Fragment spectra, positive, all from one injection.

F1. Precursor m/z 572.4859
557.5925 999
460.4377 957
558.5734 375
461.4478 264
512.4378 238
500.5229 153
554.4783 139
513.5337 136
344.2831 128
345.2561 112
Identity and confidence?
Ion formula probably C33H66NO6+. A better scan would help confirm this. Observed at 18.7 min.

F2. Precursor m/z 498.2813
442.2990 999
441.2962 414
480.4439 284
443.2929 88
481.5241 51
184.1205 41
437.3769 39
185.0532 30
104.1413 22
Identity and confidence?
Ion formula probably C22H45NO9P+. Observed at 19.2 min.

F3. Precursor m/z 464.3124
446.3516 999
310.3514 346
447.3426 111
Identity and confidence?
Ion formula C23H47NO6P+; adduct and structure open. A better scan would help confirm this. Some main peaks are unassigned, so the spectrum may be mixed. Observed at 22.5 min.

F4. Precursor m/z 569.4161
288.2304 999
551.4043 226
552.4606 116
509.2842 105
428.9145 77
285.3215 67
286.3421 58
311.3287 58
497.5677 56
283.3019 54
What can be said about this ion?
Formula candidates: C31H57N2O7+ 0.74. Top candidate: [M+H]+ of C31H56N2O7. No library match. Observed at 24.6 min.

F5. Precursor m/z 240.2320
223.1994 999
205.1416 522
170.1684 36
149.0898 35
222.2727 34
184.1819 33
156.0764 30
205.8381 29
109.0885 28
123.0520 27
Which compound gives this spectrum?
Ion formula probably C15H30NO+. A better scan would help confirm this. Some main peaks are unassigned, so the spectrum may be mixed. Observed at 25.4 min.

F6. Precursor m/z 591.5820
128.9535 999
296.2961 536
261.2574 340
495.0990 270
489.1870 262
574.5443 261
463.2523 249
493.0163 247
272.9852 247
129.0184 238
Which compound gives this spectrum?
Ion formula C38H75N2O2+; adduct and structure open. A better scan would help confirm this. Some main peaks are unassigned, so the spectrum may be mixed. Observed at 27.1 min.

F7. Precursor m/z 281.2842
281.2847 999 C19H37O+ (precursor)
247.2423 446 C18H31+ loss of CH6O
265.2523 412 C18H33O+ loss of CH4
95.0853 141 C7H11+
111.1166 126 C8H15+
97.1012 109 C7H13+
114.0914 92
163.1482 92
135.1170 87 C10H15+
149.1321 87 C11H17+
Annotation?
Ion formula probably C19H37O+. Observed at 27.8 min.

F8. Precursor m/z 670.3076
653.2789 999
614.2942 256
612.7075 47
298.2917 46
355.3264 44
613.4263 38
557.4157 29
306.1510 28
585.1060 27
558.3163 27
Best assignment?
Formula: undetermined. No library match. Observed at 28.2 min.

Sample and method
Organism or sample type: Homo sapiens
Instrument: LTQ Orbitrap Velos
Study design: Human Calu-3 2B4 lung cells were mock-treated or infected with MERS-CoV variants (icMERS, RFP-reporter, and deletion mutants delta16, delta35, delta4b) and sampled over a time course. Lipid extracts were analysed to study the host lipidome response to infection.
Method: lipidomics, positive mode
Material: Calu-3 2B4 cells
Treatment: MERS-CoV delta35 mutant infection
Time: 18 hours
Study: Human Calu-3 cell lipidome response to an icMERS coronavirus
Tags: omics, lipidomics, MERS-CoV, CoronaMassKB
